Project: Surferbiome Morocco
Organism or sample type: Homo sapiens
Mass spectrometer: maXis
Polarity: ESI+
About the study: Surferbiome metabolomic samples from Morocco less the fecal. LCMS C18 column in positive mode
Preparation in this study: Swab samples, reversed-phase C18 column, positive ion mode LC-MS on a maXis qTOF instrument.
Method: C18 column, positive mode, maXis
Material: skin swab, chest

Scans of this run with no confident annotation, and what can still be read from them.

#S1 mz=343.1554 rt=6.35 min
163.0775 [100] = C10H11O2+
105.0353 [27] = C7H5O+
164.0807 [11]
106.0388 [4]
240.2331 [4]
ID: Likely Di(propylene glycol) dibenzoate, CC(COCC(C)OC(=O)c1ccccc1)OC(=O)c1ccccc1 or a close isomer (C20H22O5, [M+H]+). Likely class: Benzene and substituted derivatives.
Candidates for C20H22O5 [M+H]+, with the chance of each: Di(propylene glycol) dibenzoate, CC(COCC(C)OC(=O)c1ccccc1)OC(=O)c1ccccc1: 40%; 2-(2-benzoyloxypropoxy)propyl benzoate, CC(COC(=O)c1ccccc1)OCC(C)OC(=O)c1ccccc1: 11%; 3-(3-benzoyloxypropoxy)propyl benzoate, O=C(OCCCOCCCOC(=O)c1ccccc1)c1ccccc1: 10%; 2-(1-benzoyloxypropan-2-yloxy)propyl benzoate, CC(COC(=O)c1ccccc1)OC(C)COC(=O)c1ccccc1: 9%; none of these: 30%

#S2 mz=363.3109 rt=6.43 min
363.3121 [100] = C20H43O5+ precursor
195.1232 [72] = C8H19O5+
133.0880 [37]
163.0789 [35]
164.0790 [27]
177.1124 [23]
89.0598 [18]
151.0938 [13]
197.1297 [12]
85.1038 [12]
196.1273 [12]
169.1979 [11] = C12H25+
105.0311 [11]
99.1159 [10]
93.0601 [9]
270.0992 [9]
95.0497 [8] = C6H7O+
249.2299 [7]
162.1318 [7]
107.0413 [7]
146.0669 [7]
130.9469 [7]
ID: [M+H]+ of C20H42O5; a weak lead is 3,6,9,12-Tetraoxatetracosan-1-ol, CCCCCCCCCCCCOCCOCCOCCOCCO or something close to it. Likely class: Organooxygen compounds.
Candidates for C20H42O5 [M+H]+, with the chance of each: 3,6,9,12-Tetraoxatetracosan-1-ol, CCCCCCCCCCCCOCCOCCOCCOCCO: 31%; 2-[2-[2-[2-(3-methylundecoxy)ethoxy]ethoxy]ethoxy]ethanol, CCCCCCCCC(C)CCOCCOCCOCCOCCO: 4%; none of these: 65%

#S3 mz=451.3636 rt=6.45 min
451.3622 [100] = C24H51O7+ precursor
133.0872 [78]
89.0614 [49]
283.1739 [41]
177.1144 [37]
221.1378 [27]
85.1035 [22] = C6H13+
210.1130 [15]
102.0688 [15]
117.0917 [13] = C6H13O2+
386.7336 [13]
87.0420 [13]
131.0706 [12] = C6H11O3+
199.1209 [12]
225.1665 [11] = C17H21+
151.0983 [11] = C6H15O4+
113.1322 [10] = C8H17+
95.0556 [10]
417.3044 [10]
301.2755 [10] = C18H37O3+
435.3171 [9]
124.0805 [9]
ID: Ion C24H51O7+, likely [M+H]+ of C24H50O7; structure open.
Candidates for C24H50O7 [M+H]+, with the chance of each: Hexaethylene glycol monododecyl ether, CCCCCCCCCCCCOCCOCCOCCOCCOCCOCCO: 38%; CCCCCCCCOCCOCCOCCOCCOCCOCCCCCCO: 7%; CCCCCCCOCCOCCOCCOCCOCCOCCOCCCCC: 5%; CCCCCCOCCOCCOCCOCCOCCOCCOCCCCCC: 4%; CCCCCCCC(CCCC)OCCOCCOCCOCCOCCOCCO: 4%; none of these: 42%

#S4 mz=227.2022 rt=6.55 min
209.1910 [100] = C14H25O+
191.1813 [74] = C14H23+
227.2017 [49] = C14H27O2+ precursor
135.1183 [49]
111.1174 [38] = C8H15+
149.1333 [36] = C11H17+
153.1291 [35] = C10H17O+
115.0753 [28] = C6H11O2+
171.1372 [27]
192.1866 [27]
95.0847 [27] = C7H11+
139.1099 [27]
191.1441 [23]
109.1014 [23] = C8H13+
167.1452 [22] = C11H19O+
129.0903 [21]
125.1001 [21]
121.1010 [20] = C9H13+
157.1259 [20]
97.0666 [19] = C6H9O+
103.0775 [19] = C5H11O2+
209.1572 [19]
ID: [M+H]+ of C14H26O2; a weak lead is delta-Tetradecalactone, CCCCCCCCCC1CCCC(=O)O1 or something close to it.
Candidates for C14H26O2 [M+H]+, with the chance of each: delta-Tetradecalactone, CCCCCCCCCC1CCCC(=O)O1: 36%; gamma-Tetradecalactone, CCCCCCCCCCC1CCC(=O)O1: 7%; 8-heptyloxocan-2-one, CCCCCCCC1CCCCCC(=O)O1: 4%; none of these: 53%

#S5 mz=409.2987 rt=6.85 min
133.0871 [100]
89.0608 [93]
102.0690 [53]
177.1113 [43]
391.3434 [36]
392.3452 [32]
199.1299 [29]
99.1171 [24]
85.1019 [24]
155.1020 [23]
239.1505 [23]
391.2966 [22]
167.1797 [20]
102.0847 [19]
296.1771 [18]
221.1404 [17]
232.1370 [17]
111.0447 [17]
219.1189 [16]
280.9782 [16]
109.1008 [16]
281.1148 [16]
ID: Tentative composition C24H41O5+.

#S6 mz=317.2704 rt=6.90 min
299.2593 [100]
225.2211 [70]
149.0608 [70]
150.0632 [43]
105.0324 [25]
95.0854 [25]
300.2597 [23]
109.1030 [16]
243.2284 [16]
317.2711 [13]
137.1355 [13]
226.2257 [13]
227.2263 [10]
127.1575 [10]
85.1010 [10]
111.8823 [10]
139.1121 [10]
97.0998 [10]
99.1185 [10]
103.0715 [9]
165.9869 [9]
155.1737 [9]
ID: Tentatively the lipid MG 15:0 (C18H36O4, [M+H]+).

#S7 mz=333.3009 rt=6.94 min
151.0978 [100] = C6H15O4+
133.0878 [50]
333.3004 [36] = C19H41O4+ precursor
89.0615 [29]
149.0618 [24]
183.2130 [16] = C13H27+
85.1030 [11] = C6H13+
152.1005 [10]
125.1314 [7]
153.1067 [7]
105.0336 [7]
111.1173 [7] = C8H15+
317.2893 [6]
90.0636 [6]
227.2457 [5]
271.2658 [5] = C17H35O2+
121.1046 [5]
155.1116 [4]
107.0693 [4]
291.7158 [4]
303.1873 [4]
172.9621 [4]
ID: [M+H]+ of C19H40O4; a weak lead is 2-[2-(2-tridecoxyethoxy)ethoxy]ethanol, CCCCCCCCCCCCCOCCOCCOCCO or something close to it. Likely class: Organooxygen compounds.
Candidates for C19H40O4 [M+H]+, with the chance of each: 2-[2-(2-tridecoxyethoxy)ethoxy]ethanol, CCCCCCCCCCCCCOCCOCCOCCO: 41%; none of these: 59%

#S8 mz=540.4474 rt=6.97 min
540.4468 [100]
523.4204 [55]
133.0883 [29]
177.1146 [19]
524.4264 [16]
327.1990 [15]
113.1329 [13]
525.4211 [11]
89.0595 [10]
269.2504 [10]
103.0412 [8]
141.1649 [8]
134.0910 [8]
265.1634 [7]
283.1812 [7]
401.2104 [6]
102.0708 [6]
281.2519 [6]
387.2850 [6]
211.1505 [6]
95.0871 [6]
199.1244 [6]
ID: Tentative composition C29H58N5O4+. The call may need more than this one scan.

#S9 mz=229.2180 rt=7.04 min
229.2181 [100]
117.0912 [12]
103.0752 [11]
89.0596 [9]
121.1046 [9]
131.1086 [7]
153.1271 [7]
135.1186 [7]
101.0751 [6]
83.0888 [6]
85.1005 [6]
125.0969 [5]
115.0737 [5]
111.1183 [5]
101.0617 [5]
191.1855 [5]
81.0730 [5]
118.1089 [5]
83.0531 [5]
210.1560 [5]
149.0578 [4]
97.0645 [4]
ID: Composition C14H29O2+; not identified further.

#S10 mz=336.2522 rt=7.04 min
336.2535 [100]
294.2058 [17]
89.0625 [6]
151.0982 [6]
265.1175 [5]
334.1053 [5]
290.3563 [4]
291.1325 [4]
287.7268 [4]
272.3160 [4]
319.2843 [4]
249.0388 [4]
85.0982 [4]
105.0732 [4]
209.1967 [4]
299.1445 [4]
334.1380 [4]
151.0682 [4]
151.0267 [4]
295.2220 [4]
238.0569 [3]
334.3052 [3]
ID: Tentative composition C18H35NNaO3+. Another ion of the same compound would help confirm this.

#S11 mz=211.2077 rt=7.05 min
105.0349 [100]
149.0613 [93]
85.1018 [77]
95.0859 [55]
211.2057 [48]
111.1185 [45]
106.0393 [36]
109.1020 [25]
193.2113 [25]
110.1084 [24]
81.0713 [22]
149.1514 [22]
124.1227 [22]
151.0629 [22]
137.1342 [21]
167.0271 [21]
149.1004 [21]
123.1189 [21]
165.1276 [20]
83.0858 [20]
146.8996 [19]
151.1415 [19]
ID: Tentative composition C14H27O+.

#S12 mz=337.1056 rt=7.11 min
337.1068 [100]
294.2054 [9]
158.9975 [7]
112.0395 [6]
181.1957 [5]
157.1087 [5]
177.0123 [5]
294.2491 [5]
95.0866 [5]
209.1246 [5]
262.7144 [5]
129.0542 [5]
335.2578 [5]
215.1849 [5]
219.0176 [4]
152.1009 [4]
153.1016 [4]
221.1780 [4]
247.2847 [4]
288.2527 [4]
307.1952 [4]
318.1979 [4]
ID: Tentative composition C18H18NaO5+. Another ion of the same compound would help confirm this.

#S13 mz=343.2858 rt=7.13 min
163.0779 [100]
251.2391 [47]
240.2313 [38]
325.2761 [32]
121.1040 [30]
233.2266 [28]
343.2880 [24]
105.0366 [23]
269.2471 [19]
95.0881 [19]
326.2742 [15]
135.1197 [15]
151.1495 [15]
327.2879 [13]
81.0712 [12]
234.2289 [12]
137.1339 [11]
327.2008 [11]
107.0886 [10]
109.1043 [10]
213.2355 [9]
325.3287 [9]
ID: Composition C20H39O4+; not identified further. Much of the strong signal is not assigned to this ion.

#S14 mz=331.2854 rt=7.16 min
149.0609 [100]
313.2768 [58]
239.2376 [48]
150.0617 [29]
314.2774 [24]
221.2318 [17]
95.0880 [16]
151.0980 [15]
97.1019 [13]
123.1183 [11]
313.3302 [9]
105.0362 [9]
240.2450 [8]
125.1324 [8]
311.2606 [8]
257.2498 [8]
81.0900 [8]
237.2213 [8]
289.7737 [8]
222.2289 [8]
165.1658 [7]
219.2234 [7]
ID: Composition C19H39O4+; not identified further.

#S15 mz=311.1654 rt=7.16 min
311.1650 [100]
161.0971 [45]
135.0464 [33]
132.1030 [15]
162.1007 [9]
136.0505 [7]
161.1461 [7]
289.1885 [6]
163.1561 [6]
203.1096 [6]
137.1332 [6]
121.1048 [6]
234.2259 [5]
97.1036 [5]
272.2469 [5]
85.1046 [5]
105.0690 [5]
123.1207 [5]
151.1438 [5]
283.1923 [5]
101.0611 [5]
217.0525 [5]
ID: Tentatively Avobenzone, COc1ccc(C(=O)CC(=O)c2ccc(C(C)(C)C)cc2)cc1 (C20H22O3, [M+H]+).

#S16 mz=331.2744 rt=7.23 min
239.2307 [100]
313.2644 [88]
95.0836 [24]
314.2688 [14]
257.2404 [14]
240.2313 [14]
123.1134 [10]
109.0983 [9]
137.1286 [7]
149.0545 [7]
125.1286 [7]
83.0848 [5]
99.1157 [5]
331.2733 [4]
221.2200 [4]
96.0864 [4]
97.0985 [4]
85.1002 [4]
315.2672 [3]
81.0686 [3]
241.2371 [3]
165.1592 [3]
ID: Mass differences fit H2O to 313.2644. Low-mass fragments fit 83.0848 C6H11+.

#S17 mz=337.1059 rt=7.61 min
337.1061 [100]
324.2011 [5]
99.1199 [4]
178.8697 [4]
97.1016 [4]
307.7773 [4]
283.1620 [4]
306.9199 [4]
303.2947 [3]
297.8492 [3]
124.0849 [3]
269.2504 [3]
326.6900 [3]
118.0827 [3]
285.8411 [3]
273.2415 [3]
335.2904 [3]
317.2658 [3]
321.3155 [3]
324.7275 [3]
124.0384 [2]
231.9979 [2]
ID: Tentative composition C18H18NaO5+. Another ion of the same compound would help confirm this.

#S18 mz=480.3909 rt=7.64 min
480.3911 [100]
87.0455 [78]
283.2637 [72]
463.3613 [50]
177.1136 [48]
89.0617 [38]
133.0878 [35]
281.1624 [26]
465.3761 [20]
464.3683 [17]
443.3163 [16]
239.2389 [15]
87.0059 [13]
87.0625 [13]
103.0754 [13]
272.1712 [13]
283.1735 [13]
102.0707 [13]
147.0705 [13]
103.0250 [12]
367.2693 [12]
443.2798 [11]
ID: Low-mass fragments fit 89.0617 C4H9O2+, 87.0455 C4H7O2+. Often a marker: 89.0617 (polyethylene glycol unit); isomers are possible.

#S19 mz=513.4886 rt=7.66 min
239.2386 [100] = C16H31O+
257.2478 [79] = C16H33O2+
283.2624 [32]
89.0600 [27]
133.0872 [27]
258.2520 [26]
95.0872 [21] = C7H11+
275.2644 [20]
109.1016 [20] = C8H13+
240.2401 [17]
284.1773 [16]
493.4069 [15]
494.4104 [13]
123.1189 [13] = C9H15+
283.1768 [12]
511.4410 [11]
510.4429 [10]
311.2953 [10] = C20H39O2+
177.1124 [10]
117.0998 [9]
113.1347 [8] = C8H17+
309.2750 [8]
ID: Composition C32H65O4+; not identified further. A better scan would help confirm this.

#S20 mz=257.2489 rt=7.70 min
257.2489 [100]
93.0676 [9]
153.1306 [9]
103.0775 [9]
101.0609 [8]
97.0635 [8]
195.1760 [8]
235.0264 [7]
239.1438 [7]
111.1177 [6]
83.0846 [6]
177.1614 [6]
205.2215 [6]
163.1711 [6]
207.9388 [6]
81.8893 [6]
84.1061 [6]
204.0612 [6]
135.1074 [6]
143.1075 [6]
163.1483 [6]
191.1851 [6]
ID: Tentative composition C16H33O2+.

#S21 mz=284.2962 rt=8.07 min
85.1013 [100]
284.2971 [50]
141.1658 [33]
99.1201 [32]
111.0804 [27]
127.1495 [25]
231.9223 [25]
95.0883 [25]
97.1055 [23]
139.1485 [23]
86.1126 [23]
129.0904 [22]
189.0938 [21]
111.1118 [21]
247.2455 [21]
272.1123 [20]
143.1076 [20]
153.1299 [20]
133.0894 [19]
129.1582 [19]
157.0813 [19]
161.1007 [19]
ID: Tentative composition C18H38NO+. Much of the strong signal is not assigned to this ion.

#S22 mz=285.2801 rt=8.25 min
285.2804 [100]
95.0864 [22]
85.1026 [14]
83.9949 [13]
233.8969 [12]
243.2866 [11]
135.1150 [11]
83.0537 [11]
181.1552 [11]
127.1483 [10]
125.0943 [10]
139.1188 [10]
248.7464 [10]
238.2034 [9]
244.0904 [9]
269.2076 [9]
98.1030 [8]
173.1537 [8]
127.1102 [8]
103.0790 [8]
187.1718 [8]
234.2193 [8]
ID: Tentative composition C18H37O2+.
